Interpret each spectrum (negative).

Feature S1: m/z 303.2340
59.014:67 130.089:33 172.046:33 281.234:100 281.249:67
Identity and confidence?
Best ion formula, uncertain: C20H31O2-. This scan alone may not settle the call. Much of the strong signal is not assigned to this ion. Retention time: 2.4 min.

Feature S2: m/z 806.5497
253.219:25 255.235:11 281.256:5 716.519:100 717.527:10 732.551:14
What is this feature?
Tentatively the lipid PC 34:1;O3 (C42H82NO11P, [M-H]-). Estimated probability 0.51. Retention time: 2.4 min.
Peak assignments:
  m/z 732.551 C40H79NO8P-
  m/z 717.527 C36H78O11P-
  m/z 716.519 C39H75NO8P-
  m/z 253.219 C16H29O2-

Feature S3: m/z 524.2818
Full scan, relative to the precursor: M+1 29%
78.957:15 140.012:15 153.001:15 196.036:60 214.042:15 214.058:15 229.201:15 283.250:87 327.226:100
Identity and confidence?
Tentatively the lipid LPE 22:6 (C27H44NO7P, [M-H]-). This scan alone may not settle the call. Estimated probability 0.58. Retention time: 2.4 min.
Peak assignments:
  m/z 196.036 C5H11NO5P-
  m/z 140.012 C2H7NO4P-

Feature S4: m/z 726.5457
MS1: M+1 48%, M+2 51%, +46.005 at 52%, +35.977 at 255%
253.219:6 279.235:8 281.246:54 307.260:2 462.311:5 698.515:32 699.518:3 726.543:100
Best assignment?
Likely formula C41H78NO7P ([M-H]-, ion C41H77NO7P-). Likely class: Glycerophospholipids. Estimated probability 0.99. Retention time: 2.4 min.
Peak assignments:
  m/z 726.543 C41H77NO7P- precursor
  m/z 698.515 C39H73NO7P-
  m/z 281.246 C18H33O2-
  m/z 253.219 C16H29O2-

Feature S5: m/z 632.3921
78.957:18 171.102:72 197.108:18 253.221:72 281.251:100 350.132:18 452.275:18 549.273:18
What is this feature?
The ion is C32H59NO9P-. This scan alone may not settle the call. Retention time: 2.4 min.

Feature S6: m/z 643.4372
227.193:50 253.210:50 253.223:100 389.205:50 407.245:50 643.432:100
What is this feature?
Best ion formula, uncertain: C35H64O8P-. Retention time: 2.5 min.

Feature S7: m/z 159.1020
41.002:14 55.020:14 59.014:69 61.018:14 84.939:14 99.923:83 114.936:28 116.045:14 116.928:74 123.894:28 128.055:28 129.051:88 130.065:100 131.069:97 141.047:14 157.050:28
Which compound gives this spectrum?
The ion is C8H15O3-. This scan alone may not settle the call. Much of the strong signal is not assigned to this ion. The spectrum may be mixed. Retention time: 2.5 min.

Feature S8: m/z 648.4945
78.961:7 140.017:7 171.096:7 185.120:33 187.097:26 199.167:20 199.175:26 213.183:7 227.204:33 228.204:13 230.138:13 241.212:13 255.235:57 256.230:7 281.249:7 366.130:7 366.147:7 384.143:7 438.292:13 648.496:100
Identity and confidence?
Best ion formula, uncertain: C35H71NO7P-. The spectrum may be mixed. Retention time: 2.5 min.

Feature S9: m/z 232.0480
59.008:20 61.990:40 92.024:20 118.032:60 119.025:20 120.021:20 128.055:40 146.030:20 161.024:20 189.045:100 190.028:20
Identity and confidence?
Best ion formula, uncertain: C9H6N5O3-. This scan alone may not settle the call. Much of the strong signal is not assigned to this ion. Retention time: 2.5 min.

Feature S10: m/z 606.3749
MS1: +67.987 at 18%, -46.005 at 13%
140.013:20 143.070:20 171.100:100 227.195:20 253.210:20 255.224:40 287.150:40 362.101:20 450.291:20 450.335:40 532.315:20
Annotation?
The ion is C30H57NO9P-. Likely class: Glycerophospholipids. This scan alone may not settle the call. Estimated probability 0.96. Retention time: 2.5 min.
Peak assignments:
  m/z 450.335 C23H49NO5P-
  m/z 287.150 C14H23O6-
  m/z 143.070 C7H11O3-
  m/z 140.013 C2H7NO4P-

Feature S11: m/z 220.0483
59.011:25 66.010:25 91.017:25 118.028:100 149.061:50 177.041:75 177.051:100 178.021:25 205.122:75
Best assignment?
Best ion formula, uncertain: C8H6N5O3-. This scan alone may not settle the call. The spectrum may be mixed. Retention time: 2.5 min.

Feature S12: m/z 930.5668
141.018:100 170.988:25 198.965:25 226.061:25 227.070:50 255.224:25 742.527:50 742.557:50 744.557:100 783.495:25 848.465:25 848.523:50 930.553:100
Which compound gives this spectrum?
Best ion formula, uncertain: C46H84F3NO12P-. Another ion of the same compound would help confirm this. Estimated probability 0.79. The spectrum may be mixed. Retention time: 2.5 min.
Peak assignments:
  m/z 198.965 C3H4O8P-
  m/z 141.018 C6H5O4-

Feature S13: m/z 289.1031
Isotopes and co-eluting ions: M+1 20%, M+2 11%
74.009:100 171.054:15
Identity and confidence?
The ion is C15H17N2O2S-. This scan alone may not settle the call. Much of the strong signal is not assigned to this ion. Retention time: 2.5 min.

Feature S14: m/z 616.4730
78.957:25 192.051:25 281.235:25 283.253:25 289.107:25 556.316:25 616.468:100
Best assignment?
Best ion formula, uncertain: C34H67NO6P-. The spectrum may be mixed. Retention time: 2.5 min.

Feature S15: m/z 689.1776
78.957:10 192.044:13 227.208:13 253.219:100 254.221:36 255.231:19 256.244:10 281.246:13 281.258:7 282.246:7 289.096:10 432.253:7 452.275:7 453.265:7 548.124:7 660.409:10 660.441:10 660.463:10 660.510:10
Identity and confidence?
Best ion formula, uncertain: C32H34N4NaO8S2-. Another ion of the same compound would help confirm this. The spectrum may be mixed. Retention time: 2.5 min.

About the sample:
Organism: Homo sapiens
MS platform: ABI Sciex 6600 TripleTOF
Study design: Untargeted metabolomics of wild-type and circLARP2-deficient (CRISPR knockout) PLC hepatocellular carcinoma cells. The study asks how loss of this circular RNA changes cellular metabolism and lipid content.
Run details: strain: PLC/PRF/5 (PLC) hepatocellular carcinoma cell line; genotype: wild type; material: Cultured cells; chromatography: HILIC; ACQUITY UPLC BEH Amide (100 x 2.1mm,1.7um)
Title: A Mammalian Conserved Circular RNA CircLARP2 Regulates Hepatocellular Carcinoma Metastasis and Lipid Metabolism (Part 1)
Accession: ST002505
